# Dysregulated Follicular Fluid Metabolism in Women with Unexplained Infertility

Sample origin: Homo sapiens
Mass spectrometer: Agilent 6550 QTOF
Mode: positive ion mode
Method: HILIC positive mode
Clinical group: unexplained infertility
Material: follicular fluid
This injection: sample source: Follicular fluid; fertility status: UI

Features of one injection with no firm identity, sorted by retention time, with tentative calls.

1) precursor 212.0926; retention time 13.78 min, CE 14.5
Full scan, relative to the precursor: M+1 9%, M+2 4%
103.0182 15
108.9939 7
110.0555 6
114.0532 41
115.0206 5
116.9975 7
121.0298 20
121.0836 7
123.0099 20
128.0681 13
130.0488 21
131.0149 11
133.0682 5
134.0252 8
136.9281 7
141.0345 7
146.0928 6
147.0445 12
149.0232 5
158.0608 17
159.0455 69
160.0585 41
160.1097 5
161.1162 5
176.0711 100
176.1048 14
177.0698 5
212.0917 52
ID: Mass differences fit 2 H2O to 176.0711, 3 H2O to 158.0608, C3H9NO2 to 121.0298. By mass alone: 130.0488 C5H8NO3+.

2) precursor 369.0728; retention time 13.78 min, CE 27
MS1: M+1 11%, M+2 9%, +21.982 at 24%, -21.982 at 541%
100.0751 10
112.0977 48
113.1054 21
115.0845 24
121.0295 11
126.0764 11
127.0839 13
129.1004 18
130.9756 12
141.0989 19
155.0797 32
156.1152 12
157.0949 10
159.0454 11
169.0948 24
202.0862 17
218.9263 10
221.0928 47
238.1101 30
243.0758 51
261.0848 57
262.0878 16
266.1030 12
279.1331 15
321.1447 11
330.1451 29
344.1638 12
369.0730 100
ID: Ion C10H22N2NaO7S2+, likely [M+Na]+ of C10H22N2O7S2; structure open. This ion alone may not settle the call.

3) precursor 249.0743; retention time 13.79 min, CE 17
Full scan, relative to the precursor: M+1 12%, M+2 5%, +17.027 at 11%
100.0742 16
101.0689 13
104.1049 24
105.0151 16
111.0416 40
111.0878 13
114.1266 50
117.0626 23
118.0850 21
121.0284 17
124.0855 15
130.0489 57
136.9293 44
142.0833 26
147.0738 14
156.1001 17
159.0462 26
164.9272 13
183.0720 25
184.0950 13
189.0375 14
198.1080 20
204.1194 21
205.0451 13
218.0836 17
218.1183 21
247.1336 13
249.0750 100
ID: By mass alone: 130.0489 C5H8NO3+, 124.0855 C6H10N3+, 118.0850 C5H12NO2+.

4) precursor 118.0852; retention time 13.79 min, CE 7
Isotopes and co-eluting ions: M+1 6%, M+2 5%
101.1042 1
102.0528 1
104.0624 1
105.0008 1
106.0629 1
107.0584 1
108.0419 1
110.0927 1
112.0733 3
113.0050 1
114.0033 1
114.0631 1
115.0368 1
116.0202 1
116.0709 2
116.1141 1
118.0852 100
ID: Composition C5H12NO2+; not identified further. A better scan would help confirm this.

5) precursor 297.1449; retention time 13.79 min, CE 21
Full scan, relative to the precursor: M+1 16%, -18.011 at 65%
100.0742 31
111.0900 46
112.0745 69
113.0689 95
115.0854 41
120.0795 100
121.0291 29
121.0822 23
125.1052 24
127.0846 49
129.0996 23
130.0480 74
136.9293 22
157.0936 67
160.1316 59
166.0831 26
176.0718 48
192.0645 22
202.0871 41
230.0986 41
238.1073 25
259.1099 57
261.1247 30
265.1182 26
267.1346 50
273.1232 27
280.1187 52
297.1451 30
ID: Mass differences fit NH3 to 280.1187, CH2O to 267.1346, CH4O to 265.1182, 2 H2O to 261.1247. By mass alone: 120.0795 C8H10N+, 115.0854 C5H11N2O+, 111.0900 C6H11N2+. Often a marker: 120.0795 (phenylalanine immonium); isomers are possible.

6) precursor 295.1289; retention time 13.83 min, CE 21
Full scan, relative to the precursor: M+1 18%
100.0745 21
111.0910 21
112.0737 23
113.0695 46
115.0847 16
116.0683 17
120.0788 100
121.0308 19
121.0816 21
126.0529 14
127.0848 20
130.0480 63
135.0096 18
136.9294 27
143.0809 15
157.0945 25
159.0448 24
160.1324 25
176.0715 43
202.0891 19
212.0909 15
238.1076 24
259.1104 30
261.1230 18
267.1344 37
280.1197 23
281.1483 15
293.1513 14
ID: Mass differences fit CO to 267.1344. By mass alone: 130.0480 C5H8NO3+, 115.0847 C5H11N2O+, 113.0695 C5H9N2O+, 111.0910 C6H11N2+.

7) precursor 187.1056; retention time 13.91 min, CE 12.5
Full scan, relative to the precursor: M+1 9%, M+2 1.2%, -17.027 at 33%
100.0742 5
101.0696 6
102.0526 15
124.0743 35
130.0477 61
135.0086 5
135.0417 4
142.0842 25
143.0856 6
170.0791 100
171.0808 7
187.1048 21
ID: Mass differences fit NH3 to 170.0791, CH3NO to 142.0842. By mass alone: 101.0696 C4H9N2O+.

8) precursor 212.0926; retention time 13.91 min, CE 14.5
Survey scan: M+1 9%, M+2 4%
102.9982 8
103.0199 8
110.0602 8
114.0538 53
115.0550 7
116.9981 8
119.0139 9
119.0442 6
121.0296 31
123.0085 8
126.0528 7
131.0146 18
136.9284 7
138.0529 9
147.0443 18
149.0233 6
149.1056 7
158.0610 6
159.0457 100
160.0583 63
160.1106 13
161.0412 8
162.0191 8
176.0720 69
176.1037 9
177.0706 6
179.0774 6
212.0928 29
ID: Mass differences fit 2 H2O to 176.0720, C3H9NO2 to 121.0296. By mass alone: 149.1056 C9H13N2+.

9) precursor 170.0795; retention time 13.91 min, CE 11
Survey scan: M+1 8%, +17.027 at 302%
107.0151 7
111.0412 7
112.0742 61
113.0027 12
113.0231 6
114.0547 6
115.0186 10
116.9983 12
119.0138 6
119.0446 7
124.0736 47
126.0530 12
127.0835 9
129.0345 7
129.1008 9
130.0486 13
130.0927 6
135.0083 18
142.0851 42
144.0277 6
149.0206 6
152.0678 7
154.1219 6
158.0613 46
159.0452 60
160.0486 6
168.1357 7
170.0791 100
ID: Mass differences fit H2O to 152.0678, CO to 142.0851, CH2O2 to 124.0736. Tentative composition C8H12NO3+.

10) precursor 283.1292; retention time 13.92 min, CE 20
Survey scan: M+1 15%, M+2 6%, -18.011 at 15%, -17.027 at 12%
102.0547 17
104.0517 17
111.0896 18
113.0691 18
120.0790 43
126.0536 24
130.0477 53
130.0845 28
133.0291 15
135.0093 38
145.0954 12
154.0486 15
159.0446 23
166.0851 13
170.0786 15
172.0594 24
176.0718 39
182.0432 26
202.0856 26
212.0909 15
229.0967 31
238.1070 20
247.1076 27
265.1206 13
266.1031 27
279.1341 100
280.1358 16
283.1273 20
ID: Mass differences fit NH3 to 266.1031, 2 H2O to 247.1076, CH3NO to 238.1070, 3 H2O to 229.0967. Tentative composition C10H23N2O5S+. A better scan would help confirm this.

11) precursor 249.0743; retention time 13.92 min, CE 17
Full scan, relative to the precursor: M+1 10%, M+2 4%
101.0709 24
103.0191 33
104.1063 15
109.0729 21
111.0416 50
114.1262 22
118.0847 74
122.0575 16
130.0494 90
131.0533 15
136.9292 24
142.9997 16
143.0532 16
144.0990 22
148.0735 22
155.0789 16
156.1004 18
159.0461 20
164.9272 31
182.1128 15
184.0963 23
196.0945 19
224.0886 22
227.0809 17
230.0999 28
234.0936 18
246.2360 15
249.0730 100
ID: By mass alone: 130.0494 C5H8NO3+, 118.0847 C5H12NO2+, 104.1063 C5H14NO+, 101.0709 C4H9N2O+. Often a marker: 104.1063 (choline); isomers are possible.

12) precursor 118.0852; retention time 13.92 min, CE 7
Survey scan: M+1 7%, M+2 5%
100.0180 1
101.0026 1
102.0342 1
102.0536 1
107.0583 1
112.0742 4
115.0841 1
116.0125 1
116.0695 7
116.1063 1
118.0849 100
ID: Composition C5H12NO2+; not identified further. A better scan would help confirm this.

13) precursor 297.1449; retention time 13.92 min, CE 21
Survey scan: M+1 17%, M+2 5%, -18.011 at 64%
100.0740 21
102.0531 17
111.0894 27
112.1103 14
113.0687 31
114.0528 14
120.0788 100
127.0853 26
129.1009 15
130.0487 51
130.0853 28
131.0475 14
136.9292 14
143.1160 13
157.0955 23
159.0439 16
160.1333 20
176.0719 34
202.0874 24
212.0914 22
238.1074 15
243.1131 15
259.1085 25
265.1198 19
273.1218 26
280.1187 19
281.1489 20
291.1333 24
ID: Mass differences fit NH3 to 280.1187, CH4O to 265.1198, 3 H2O to 243.1131. By mass alone: 130.0853 C6H12NO2+, 130.0487 C5H8NO3+, 112.1103 C7H14N+.

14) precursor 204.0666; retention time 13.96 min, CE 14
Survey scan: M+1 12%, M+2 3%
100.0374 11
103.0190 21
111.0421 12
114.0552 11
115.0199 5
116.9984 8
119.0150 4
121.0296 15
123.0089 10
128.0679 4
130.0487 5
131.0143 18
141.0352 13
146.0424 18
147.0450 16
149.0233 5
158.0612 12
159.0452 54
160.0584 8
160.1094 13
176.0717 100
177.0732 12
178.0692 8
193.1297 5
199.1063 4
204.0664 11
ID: Mass differences fit CO to 176.0717, CH3NO to 159.0452, CH2O2 to 158.0612. By mass alone: 130.0487 C5H8NO3+. Candidate ion formulas, none certain: C8H14NO3S+, score 0.45.

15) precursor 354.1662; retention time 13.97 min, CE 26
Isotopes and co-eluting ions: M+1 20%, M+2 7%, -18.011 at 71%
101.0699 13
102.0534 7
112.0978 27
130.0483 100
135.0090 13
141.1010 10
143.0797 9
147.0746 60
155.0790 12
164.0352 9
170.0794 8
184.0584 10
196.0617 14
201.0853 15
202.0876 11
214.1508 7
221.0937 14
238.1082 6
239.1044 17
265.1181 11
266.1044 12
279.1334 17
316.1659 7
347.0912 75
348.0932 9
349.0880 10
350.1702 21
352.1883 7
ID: Mass differences fit C2H5NO2 to 279.1334. By mass alone: 147.0746 C5H11N2O3+, 143.0797 C6H11N2O2+, 130.0483 C5H8NO3+, 102.0534 C4H8NO2+, 101.0699 C4H9N2O+.

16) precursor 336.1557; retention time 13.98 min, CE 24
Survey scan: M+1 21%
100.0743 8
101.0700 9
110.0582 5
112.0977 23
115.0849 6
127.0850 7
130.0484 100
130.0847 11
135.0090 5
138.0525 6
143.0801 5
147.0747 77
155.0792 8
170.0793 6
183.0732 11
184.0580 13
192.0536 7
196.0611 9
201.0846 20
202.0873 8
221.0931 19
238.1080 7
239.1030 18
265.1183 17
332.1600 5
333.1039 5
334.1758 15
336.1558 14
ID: By mass alone: 147.0747 C5H11N2O3+, 143.0801 C6H11N2O2+, 130.0484 C5H8NO3+, 115.0849 C5H11N2O+, 101.0700 C4H9N2O+.

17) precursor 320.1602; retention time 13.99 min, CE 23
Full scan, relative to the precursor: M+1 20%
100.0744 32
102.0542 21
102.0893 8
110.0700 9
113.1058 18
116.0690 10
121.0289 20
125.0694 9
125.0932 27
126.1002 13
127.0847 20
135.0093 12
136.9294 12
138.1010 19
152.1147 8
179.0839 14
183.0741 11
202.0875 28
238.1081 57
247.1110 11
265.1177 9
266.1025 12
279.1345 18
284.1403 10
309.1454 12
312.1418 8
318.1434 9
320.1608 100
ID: Mass differences fit 2 H2O to 284.1403. By mass alone: 138.1010 C7H12N3+, 116.0690 C5H10NO2+, 113.1058 C6H13N2+, 110.0700 C5H8N3+, 102.0542 C4H8NO2+. Often a marker: 110.0700 (histidine immonium); isomers are possible. Candidate ion formulas, none certain: C13H26N3O4S+, score 0.36.

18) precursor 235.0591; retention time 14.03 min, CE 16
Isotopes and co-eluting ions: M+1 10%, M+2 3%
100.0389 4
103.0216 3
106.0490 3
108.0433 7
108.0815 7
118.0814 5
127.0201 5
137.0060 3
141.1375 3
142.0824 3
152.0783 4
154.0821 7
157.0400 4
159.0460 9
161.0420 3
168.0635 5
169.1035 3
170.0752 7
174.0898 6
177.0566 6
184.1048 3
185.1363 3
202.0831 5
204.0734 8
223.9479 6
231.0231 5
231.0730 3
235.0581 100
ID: By mass alone: 106.0490 C3H8NO3+, 100.0389 C4H6NO2+.

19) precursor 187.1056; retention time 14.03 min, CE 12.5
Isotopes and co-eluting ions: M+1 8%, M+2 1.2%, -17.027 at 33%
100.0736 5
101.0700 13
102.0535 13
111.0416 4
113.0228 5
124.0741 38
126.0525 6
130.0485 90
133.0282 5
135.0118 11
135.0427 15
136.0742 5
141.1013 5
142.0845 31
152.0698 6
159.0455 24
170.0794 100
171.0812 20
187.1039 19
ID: Mass differences fit NH3 to 170.0794, CH3NO to 142.0845. By mass alone: 130.0485 C5H8NO3+, 102.0535 C4H8NO2+, 101.0700 C4H9N2O+.
